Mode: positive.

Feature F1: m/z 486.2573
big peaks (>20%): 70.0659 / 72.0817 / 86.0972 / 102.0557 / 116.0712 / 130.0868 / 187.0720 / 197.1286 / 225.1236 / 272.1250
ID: Fragments with one fitting formula: 130.0868 C6H12NO2+, 116.0712 C5H10NO2+, 102.0557 C4H8NO2+, 86.0972 C5H12N+, 72.0817 C4H10N+, 70.0659 C4H8N+. Tentative formulas, best first: C24H37N3NaO6+, score 0.11. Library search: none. Elutes at 426 s.

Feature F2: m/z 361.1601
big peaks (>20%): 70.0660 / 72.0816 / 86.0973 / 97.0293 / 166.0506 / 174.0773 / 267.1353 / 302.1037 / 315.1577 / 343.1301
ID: Tentative formulas, best first: C15H25N2O8+, score 0.88. If right, neutral C15H24N2O8, [M+H]+. Under C15H25N2O8+: fragments: 315.1577 C14H23N2O6+, 267.1353 C13H19N2O4+, 174.0773 C7H12NO4+, 166.0506 C8H8NO3+, 97.0293 C5H5O2+, 86.0973 C5H12N+, 72.0816 C4H10N+, 70.0660 C4H8N+. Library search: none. Elutes at 426 s.

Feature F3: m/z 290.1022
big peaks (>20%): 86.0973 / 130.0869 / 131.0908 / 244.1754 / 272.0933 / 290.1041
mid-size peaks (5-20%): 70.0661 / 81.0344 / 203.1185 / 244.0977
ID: Ion formula probably C15H16NO5+. Elutes at 426 s.

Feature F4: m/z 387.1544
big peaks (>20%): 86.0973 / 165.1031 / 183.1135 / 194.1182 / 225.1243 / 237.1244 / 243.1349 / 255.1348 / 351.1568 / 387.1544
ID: Tentative formulas, best first: C20H23N2O6+, score 0.82. If right, neutral C20H22N2O6, [M+H]+. Under C20H23N2O6+: assigned ions: 255.1348 C12H19N2O4+, 237.1244 C12H17N2O3+, 225.1243 C11H17N2O3+, 194.1182 C11H16NO2+, 183.1135 C9H15N2O2+, 165.1031 C9H13N2O+, 86.0973 C5H12N+. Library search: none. Elutes at 427 s.

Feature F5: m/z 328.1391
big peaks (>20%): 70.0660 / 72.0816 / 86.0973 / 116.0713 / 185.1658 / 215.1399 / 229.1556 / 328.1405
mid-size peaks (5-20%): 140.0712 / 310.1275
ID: Ion formula probably C15H22NO7+. This ion alone may not settle the call. Elutes at 427 s.

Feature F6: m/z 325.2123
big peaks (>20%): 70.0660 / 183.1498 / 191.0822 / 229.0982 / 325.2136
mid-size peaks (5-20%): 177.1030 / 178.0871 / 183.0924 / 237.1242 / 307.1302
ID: Fragments with one fitting formula: 70.0660 C4H8N+. No formula scored well. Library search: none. Elutes at 427 s.

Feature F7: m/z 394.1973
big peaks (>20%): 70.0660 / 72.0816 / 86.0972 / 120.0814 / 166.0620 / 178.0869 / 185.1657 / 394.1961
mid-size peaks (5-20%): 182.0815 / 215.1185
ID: Ion C19H28N3O6+, likely [M+H]+ of C19H27N3O6; structure open. Elutes at 427 s.
Peak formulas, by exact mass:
  394.1961: precursor
  215.1185: C13H15N2O+ loss of C6H13NO5
  185.1657: C10H21N2O+
  182.0815: C9H12NO3+
  178.0869: C10H12NO2+
  166.0620: C7H8N3O2+
  120.0814: C8H10N+
  86.0972: C5H12N+
  72.0816: C4H10N+
  70.0660: C4H8N+
Structure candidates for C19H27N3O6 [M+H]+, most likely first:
  Leu-Phe-Asp, CC(C)CC(N)C(=O)NC(Cc1ccccc1)C(=O)NC(CC(=O)O)C(=O)O, p=0.10
  Leu-Asp-Phe, CC(C)CC(N)C(=O)NC(CC(=O)O)C(=O)NC(Cc1ccccc1)C(=O)O, p=0.04
  not listed, p=0.86

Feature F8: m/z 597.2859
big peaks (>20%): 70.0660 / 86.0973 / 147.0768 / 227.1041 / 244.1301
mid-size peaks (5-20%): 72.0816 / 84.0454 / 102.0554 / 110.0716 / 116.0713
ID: Fragments with one fitting formula: 147.0768 C5H11N2O3+, 116.0713 C5H10NO2+, 110.0716 C5H8N3+, 102.0554 C4H8NO2+, 86.0973 C5H12N+, 84.0454 C4H6NO+, 72.0816 C4H10N+, 70.0660 C4H8N+. No formula scored well. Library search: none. Elutes at 427 s.

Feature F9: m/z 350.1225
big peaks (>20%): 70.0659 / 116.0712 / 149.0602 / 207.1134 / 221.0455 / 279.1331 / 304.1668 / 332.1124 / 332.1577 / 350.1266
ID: Mass differences fit H2O to 332.1124. Fragments with one fitting formula: 116.0712 C5H10NO2+, 70.0659 C4H8N+. No formula scored well. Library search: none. Elutes at 427 s.

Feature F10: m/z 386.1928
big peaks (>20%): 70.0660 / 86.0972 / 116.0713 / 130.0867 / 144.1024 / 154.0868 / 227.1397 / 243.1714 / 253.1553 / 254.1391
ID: Ion C17H28N3O7+, likely [M+H]+ of C17H27N3O7; structure open. Elutes at 427 s.
Peak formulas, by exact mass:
  254.1391: C13H20NO4+ loss of C4H8N2O3
  253.1553: C13H21N2O3+ loss of C4H7NO4
  243.1714: C12H23N2O3+ loss of C5H5NO4
  227.1397: C11H19N2O3+ loss of C6H9NO4
  154.0868: C8H12NO2+
  144.1024: C7H14NO2+
  130.0867: C6H12NO2+
  116.0713: C5H10NO2+
  86.0972: C5H12N+
  70.0660: C4H8N+

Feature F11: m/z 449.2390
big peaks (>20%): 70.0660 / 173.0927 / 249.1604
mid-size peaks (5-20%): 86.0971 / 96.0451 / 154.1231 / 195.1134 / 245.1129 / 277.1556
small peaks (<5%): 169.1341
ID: Ion C22H33N4O6+, likely [M+H]+ of C22H32N4O6; structure open. Elutes at 427 s.
Peak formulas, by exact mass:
  277.1556: C15H21N2O3+ loss of C7H12N2O3
  249.1604: C14H21N2O2+
  195.1134: C10H15N2O2+
  173.0927: C7H13N2O3+
  169.1341: C9H17N2O+
  154.1231: C9H16NO+
  96.0451: C5H6NO+
  86.0971: C5H12N+
  70.0660: C4H8N+

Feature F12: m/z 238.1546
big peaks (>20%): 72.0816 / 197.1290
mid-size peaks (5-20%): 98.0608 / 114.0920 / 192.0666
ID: Ion formula probably C12H20N3O2+. Elutes at 427 s.
Peak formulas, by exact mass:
  197.1290: C10H17N2O2+ loss of C2H3N
  114.0920: C6H12NO+ loss of C6H8N2O
  98.0608: C5H8NO+ loss of C7H12N2O
  72.0816: C4H10N+ loss of C8H10N2O2

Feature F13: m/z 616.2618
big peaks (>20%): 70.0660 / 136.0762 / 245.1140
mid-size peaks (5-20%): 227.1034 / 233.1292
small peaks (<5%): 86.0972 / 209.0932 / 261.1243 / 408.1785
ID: Fragments with one fitting formula: 136.0762 C8H10NO+, 70.0660 C4H8N+. No formula scored well. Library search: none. Elutes at 428 s.

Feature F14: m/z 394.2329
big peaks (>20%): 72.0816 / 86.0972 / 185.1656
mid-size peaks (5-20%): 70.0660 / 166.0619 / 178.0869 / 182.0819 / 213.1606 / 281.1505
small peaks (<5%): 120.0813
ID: Ion C20H32N3O5+, likely [M+H]+ of C20H31N3O5; structure open. Class: Polypeptides. Elutes at 428 s.
Peak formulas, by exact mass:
  281.1505: C14H21N2O4+ loss of C6H11NO
  213.1606: C11H21N2O2+ loss of C9H11NO3
  185.1656: C10H21N2O+
  182.0819: C9H12NO3+
  178.0869: C10H12NO2+
  166.0619: C7H8N3O2+
  120.0813: C8H10N+
  86.0972: C5H12N+
  72.0816: C4H10N+
  70.0660: C4H8N+
Structure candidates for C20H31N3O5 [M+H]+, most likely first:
  Ile-Val-Tyr, CCC(C)C(N)C(=O)NC(C(=O)NC(Cc1ccc(O)cc1)C(=O)O)C(C)C, p=0.06
  Val-Ile-Tyr, CCC(C)C(NC(=O)C(N)C(C)C)C(=O)NC(Cc1ccc(O)cc1)C(=O)O, p=0.05
  not listed, p=0.89

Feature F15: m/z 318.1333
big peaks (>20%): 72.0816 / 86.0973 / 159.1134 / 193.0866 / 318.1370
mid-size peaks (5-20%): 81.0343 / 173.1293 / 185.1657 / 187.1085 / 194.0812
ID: Fragments with one fitting formula: 173.1293 C8H17N2O2+, 159.1134 C7H15N2O2+, 86.0973 C5H12N+, 81.0343 C5H5O+, 72.0816 C4H10N+. No formula scored well. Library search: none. Elutes at 428 s.

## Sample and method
Source given for the study: cereal vinegar sediment (food)
Mass spectrometer: Q Exactive HF-X
Study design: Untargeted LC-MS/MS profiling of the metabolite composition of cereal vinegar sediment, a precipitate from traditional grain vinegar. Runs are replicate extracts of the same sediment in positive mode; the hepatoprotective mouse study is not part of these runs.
Extract: 80% methanol
Method: positive mode, HSS T3, Q Exactive HF-X
Material: cereal vinegar sediment
Project: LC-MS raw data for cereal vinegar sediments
